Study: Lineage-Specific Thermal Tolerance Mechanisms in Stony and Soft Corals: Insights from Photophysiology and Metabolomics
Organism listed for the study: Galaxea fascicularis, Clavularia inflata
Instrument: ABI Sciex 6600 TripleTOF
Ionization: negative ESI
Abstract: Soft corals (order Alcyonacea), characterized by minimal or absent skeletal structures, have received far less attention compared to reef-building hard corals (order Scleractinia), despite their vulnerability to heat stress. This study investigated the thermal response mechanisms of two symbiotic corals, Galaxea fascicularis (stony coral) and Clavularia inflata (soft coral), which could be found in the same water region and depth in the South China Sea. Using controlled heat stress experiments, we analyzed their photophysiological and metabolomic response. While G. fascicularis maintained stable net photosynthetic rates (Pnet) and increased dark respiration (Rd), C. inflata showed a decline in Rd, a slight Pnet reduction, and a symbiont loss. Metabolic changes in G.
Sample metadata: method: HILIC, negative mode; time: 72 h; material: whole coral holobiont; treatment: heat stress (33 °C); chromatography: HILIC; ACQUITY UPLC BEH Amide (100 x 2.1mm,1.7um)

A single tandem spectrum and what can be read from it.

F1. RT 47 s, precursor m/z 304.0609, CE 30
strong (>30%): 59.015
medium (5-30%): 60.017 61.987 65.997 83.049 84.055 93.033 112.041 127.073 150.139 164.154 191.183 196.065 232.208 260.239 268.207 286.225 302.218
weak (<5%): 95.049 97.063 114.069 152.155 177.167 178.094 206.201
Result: Low-mass fragments fit 112.041 C5H6NO2-, 84.055 C3H6N3-, 59.015 C2H3O2-. Formula: undetermined. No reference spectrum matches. The spectrum may be mixed.
